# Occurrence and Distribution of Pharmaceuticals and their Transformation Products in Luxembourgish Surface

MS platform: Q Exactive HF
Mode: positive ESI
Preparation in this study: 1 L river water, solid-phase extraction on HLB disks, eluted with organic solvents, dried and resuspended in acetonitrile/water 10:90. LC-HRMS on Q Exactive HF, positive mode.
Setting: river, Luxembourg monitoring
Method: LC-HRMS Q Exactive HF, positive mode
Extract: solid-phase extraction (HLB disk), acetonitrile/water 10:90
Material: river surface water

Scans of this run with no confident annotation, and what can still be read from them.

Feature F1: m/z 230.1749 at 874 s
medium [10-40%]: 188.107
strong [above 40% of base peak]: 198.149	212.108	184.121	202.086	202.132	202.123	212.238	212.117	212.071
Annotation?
Ion formula probably C12H24NO3+.

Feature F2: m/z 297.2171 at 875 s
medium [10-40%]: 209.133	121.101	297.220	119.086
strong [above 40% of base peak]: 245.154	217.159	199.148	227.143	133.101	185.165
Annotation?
By mass alone: 133.101 C10H13+, 121.101 C9H13+, 119.086 C9H11+. Candidate ion formulas, none certain: C16H29N2O3+, score 0.15. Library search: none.

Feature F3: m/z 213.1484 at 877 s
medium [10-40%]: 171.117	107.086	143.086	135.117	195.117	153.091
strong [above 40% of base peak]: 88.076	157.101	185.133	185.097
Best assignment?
Ion formula probably C12H21O3+.
Peaks: 153.091 C9H13O2+ (loss of C3H8O); 143.086 C11H11+ (loss of CH10O3); 135.117 C10H15+ (loss of C2H6O3); 107.086 C8H11+ (loss of C4H10O3)

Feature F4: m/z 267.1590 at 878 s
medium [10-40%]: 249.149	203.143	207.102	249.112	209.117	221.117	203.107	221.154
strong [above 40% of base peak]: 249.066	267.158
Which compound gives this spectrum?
Neutral losses: H2O to 249.149, CH2O2 to 221.154, C2H6O to 221.117, CH2O2 + H2O to 203.143. No formula scored well. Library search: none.

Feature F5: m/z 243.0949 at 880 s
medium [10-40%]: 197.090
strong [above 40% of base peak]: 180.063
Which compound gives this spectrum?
Tentatively N(6)-trifluoroacetyl-lysine, NC(CCCCNC(=O)C(F)(F)F)C(=O)O (C8H13F3N2O3, [M+H]+).
Chance of each structure for C8H13F3N2O3 [M+H]+: 0.64 N(6)-trifluoroacetyl-lysine, NC(CCCCNC(=O)C(F)(F)F)C(=O)O; 0.36 other
Peaks: 197.090 C7H12F3N2O+ (loss of CH2O2); 180.063 C7H9F3NO+ (loss of CH5NO2)

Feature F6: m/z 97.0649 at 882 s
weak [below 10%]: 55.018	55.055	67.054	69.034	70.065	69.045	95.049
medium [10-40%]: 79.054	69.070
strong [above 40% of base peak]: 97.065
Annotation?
Neutral losses: H2O to 79.054, CO to 69.070, C2H2O to 55.055, C3H6 to 55.018. By mass alone: 95.049 C6H7O+, 79.054 C6H7+, 69.070 C5H9+, 69.045 C3H5N2+, 69.034 C4H5O+, 67.054 C5H7+, 55.055 C4H7+, 55.018 C3H3O+. No formula scored well. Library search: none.

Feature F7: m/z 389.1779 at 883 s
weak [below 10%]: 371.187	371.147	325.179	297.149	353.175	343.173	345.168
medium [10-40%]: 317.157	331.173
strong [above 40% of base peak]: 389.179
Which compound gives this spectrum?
C16H30NaO9+; most likely C16H30O9 as [M+Na]+. No structure assigned.
Peaks: 389.179 C16H30NaO9+ (precursor); 331.173 C14H28NaO7+ (loss of C2H2O2); 317.157 C13H26NaO7+ (loss of C3H4O2)

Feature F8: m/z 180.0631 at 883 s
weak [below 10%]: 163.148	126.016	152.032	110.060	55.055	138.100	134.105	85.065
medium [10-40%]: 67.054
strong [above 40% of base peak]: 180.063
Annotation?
Ion formula probably C7H9F3NO+. Possibly formed in the source.
Peaks: 180.063 C7H9F3NO+ (precursor); 152.032 C5H5F3NO+ (loss of C2H4); 126.016 C3H3F3NO+ (loss of C4H6); 110.060 C6H8NO+ (loss of CHF3); 85.065 C5H9O+ (loss of C2F3N); 67.054 C5H7+ (loss of C2H2F3NO); 55.055 C4H7+ (loss of C3H2F3NO)

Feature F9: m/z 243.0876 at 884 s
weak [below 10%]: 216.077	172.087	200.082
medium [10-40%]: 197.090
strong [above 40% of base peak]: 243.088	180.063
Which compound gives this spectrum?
The ion is C12H11N4O2+. This scan alone may not settle the call.

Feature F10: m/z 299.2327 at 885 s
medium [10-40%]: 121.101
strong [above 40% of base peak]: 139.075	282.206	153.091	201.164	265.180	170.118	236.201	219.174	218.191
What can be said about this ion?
Ion formula probably C16H31N2O3+.
Peaks: 282.206 C16H28NO3+ (loss of NH3); 236.201 C15H26NO+ (loss of CH5NO2); 219.174 C15H23O+ (loss of CH8N2O2); 218.191 C15H24N+ (loss of CH7NO3); 201.164 C15H21+ (loss of CH10N2O3); 170.118 C9H16NO2+ (loss of C7H15NO); 153.091 C9H13O2+ (loss of C7H18N2O); 139.075 C8H11O2+ (loss of C8H20N2O); 121.101 C9H13+ (loss of C7H18N2O3)

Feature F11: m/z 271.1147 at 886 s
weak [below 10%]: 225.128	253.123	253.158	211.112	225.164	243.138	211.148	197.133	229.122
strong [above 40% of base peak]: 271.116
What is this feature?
Reads as calcium adduct ion (CaC11H23N2OS+).

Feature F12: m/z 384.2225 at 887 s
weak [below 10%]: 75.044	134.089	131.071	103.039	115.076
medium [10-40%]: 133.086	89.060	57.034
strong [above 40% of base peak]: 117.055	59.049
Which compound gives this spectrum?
Ion formula probably C16H34NO9+.
Peaks: 133.086 C6H13O3+; 131.071 C6H11O3+; 117.055 C5H9O3+; 115.076 C6H11O2+; 103.039 C4H7O3+; 89.060 C4H9O2+; 75.044 C3H7O2+; 59.049 C3H7O+; 57.034 C3H5O+

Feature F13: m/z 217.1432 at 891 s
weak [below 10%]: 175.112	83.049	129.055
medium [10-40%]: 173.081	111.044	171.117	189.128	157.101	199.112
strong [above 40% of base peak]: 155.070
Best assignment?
C11H21O4+; most likely C11H20O4 as [M+H]+. No structure assigned.
Peaks: 173.081 C8H13O4+ (loss of C3H8); 155.070 C8H11O3+ (loss of C3H10O); 129.055 C6H9O3+ (loss of C5H12O); 111.044 C6H7O2+ (loss of C5H14O2); 83.049 C5H7O+ (loss of C6H14O3)

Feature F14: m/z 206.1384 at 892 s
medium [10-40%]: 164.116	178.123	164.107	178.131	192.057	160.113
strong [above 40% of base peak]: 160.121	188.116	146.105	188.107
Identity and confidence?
Ion formula probably C9H20NO4+. Another ion of the same compound would help confirm this.

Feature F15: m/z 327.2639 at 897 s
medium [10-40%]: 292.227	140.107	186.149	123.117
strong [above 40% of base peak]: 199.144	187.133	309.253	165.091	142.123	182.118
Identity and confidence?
The ion is C18H35N2O3+. This scan alone may not settle the call.
Peaks: 309.253 C18H33N2O2+ (loss of H2O); 292.227 C18H30NO2+ (loss of H2O + NH3); 199.144 C10H19N2O2+ (loss of C8H16O); 187.133 C10H19O3+ (loss of C8H16N2); 186.149 C10H20NO2+ (loss of C8H15NO); 182.118 C10H16NO2+ (loss of C8H19NO); 165.091 C10H13O2+ (loss of C8H22N2O); 142.123 C8H16NO+ (loss of C10H19NO2); 140.107 C8H14NO+ (loss of C10H21NO2); 123.117 C9H15+

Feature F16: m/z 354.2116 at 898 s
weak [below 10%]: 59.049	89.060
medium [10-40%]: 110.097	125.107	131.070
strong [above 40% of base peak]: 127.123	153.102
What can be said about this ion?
By mass alone: 153.102 C8H13N2O+, 131.070 C6H11O3+, 127.123 C7H15N2+, 125.107 C7H13N2+, 110.097 C7H12N+, 59.049 C3H7O+. No formula scored well. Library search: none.

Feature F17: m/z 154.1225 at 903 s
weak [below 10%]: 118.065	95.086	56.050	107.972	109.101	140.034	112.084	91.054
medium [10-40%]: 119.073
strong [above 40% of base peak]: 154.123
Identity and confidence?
The ion is C9H16NO+.

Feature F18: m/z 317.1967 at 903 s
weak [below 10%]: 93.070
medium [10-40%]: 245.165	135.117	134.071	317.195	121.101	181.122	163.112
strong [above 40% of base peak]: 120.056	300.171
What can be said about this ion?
Neutral losses: NH3 to 300.171. Candidate ion formulas, none certain: C17H25N4O2+, score 0.85. Top candidate: [M+H]+ of C17H24N4O2. Assuming C17H25N4O2+: fragment formulas: 300.171 C17H22N3O2+, 245.165 C15H21N2O+, 181.122 C11H17O2+, 163.112 C11H15O+, 135.117 C10H15+, 134.071 C7H8N3+, 121.101 C9H13+, 120.056 C6H6N3+, 93.070 C7H9+. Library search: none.

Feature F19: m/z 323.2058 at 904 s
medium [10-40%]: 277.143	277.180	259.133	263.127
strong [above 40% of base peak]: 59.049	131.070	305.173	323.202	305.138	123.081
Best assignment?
C15H31O7+; most likely C15H30O7 as [M+H]+. No structure assigned. This scan alone may not settle the call.
Chance of each structure for C15H30O7 [M+H]+: 0.13 CC(O)COC(C)COC(C)COC(C)COC(C)C(=O)O (in silico); 0.03 CC(O)COC(C)COC(C)COC(C)COCCC(=O)O; 0.84 other
Peaks: 131.070 C6H11O3+ (loss of C9H20O4); 123.081 C8H11O+; 59.049 C3H7O+

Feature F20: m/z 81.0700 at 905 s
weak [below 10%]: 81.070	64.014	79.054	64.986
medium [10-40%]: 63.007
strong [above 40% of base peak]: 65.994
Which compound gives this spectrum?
The ion is C6H9+. Possibly formed in the source.

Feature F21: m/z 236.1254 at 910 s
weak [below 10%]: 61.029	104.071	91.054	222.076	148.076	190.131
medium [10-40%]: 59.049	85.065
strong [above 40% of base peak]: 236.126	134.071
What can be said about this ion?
The ion is C11H19NNaO3+. Another ion of the same compound would help confirm this.

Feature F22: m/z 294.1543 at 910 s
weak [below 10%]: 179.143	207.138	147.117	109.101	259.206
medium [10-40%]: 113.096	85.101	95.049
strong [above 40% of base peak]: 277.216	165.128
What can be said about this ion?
Ion formula probably C12H24NO7+. Another ion of the same compound would help confirm this.
Peaks: 165.128 C11H17O+ (loss of CH7NO6); 147.117 C11H15+ (loss of CH9NO7); 113.096 C7H13O+ (loss of C5H11NO6); 109.101 C8H13+ (loss of C4H11NO7); 95.049 C6H7O+ (loss of C6H17NO6); 85.101 C6H13+

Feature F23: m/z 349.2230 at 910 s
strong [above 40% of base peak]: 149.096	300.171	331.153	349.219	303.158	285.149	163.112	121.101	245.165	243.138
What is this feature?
By mass alone: 149.096 C10H13O+, 121.101 C9H13+. No formula scored well. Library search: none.

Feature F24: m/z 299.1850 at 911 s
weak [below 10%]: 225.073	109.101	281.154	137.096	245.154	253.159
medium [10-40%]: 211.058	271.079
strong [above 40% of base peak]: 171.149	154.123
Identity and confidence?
Ion formula probably C16H27O5+. Another ion of the same compound would help confirm this.

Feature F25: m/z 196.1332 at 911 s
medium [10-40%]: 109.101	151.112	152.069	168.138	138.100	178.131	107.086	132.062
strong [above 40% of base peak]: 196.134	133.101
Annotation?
Neutral losses: CO to 168.138, CH3NO to 151.112. Candidate ion formulas, none certain: C11H18NO2+, score 0.75. Top candidate: [M+H]+ of C11H17NO2. Assuming C11H18NO2+: fragments: 168.138 C10H18NO+, 151.112 C10H15O+, 133.101 C10H13+, 109.101 C8H13+, 107.086 C8H11+. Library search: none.

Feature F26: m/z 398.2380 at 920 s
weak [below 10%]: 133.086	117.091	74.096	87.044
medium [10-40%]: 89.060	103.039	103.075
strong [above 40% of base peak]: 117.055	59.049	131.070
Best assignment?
C17H36NO9+; most likely C17H32O9 as [M+NH4]+. No structure assigned.
Peaks: 133.086 C6H13O3+; 131.070 C6H11O3+; 117.091 C6H13O2+; 117.055 C5H9O3+; 103.075 C5H11O2+; 103.039 C4H7O3+; 89.060 C4H9O2+; 87.044 C4H7O2+; 59.049 C3H7O+

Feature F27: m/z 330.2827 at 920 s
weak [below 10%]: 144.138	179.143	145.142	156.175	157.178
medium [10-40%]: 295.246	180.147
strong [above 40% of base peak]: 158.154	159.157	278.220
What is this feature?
Neutral losses: H2O + NH3 to 295.246. By mass alone: 158.154 C9H20NO+, 144.138 C8H18NO+. No formula scored well. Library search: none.

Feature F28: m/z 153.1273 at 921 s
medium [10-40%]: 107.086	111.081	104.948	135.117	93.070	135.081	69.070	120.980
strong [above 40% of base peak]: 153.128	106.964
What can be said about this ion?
The ion is C10H17O+.
Chance of each structure for C10H16O [M+H]+: 0.08 Pulegone, CC(C)=C1CCC(C)CC1=O; 0.04 dihydrocarvone, C=C(C)C1CCC(C)C(=O)C1; 0.03 Fenchone, CC12CCC(C1)C(C)(C)C2=O; 0.85 other
Peaks: 153.128 C10H17O+ (precursor); 135.117 C10H15+ (loss of H2O); 111.081 C7H11O+ (loss of C3H6); 107.086 C8H11+ (loss of C2H6O); 93.070 C7H9+ (loss of C3H8O); 69.070 C5H9+ (loss of C5H8O)

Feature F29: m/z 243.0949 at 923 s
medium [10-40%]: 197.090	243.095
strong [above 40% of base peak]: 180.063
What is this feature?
C8H14F3N2O3+; most likely C8H13F3N2O3 as [M+H]+. No structure assigned.
Chance of each structure for C8H13F3N2O3 [M+H]+: 0.27 N(6)-trifluoroacetyl-lysine, NC(CCCCNC(=O)C(F)(F)F)C(=O)O; 0.73 other
Peaks: 243.095 C8H14F3N2O3+ (precursor); 197.090 C7H12F3N2O+ (loss of CH2O2); 180.063 C7H9F3NO+ (loss of CH5NO2)

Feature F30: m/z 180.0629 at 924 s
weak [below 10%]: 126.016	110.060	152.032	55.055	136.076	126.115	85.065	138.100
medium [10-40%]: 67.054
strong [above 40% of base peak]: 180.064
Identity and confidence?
Ion formula probably C7H9F3NO+.
Chance of each structure for C7H8F3NO [M+H]+: 0.13 O=C(N1C=CCCC1)C(F)(F)F (in silico); 0.87 other
Peaks: 180.064 C7H9F3NO+ (precursor); 152.032 C5H5F3NO+ (loss of C2H4); 126.016 C3H3F3NO+ (loss of C4H6); 110.060 C6H8NO+ (loss of CHF3); 85.065 C5H9O+ (loss of C2F3N); 67.054 C5H7+ (loss of C2H2F3NO); 55.055 C4H7+ (loss of C3H2F3NO)

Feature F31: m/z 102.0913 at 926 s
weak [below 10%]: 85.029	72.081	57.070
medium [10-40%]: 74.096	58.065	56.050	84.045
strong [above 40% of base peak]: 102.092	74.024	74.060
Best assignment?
The ion is C5H12NO+.
Peaks: 102.092 C5H12NO+ (precursor); 74.096 C4H12N+ (loss of CO); 74.060 C3H8NO+ (loss of C2H4); 72.081 C4H10N+ (loss of CH2O); 58.065 C3H8N+ (loss of C2H4O); 57.070 C4H9+ (loss of CH3NO); 56.050 C3H6N+ (loss of C2H6O)

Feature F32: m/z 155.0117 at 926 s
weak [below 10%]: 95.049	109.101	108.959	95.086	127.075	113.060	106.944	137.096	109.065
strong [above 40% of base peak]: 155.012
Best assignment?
Ion formula probably C5H4ClN4+.

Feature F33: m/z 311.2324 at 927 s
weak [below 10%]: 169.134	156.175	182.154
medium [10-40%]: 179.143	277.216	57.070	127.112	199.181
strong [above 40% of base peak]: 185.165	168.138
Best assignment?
By mass alone: 156.175 C10H22N+, 127.112 C8H15O+, 57.070 C4H9+. Candidate ion formulas, none certain: C17H31N2O3+, score 0.35. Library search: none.

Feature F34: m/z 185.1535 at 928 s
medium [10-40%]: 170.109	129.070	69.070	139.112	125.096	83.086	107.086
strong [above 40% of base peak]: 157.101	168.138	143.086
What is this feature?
C11H21O2+; most likely C11H20O2 as [M+H]+. No structure assigned.
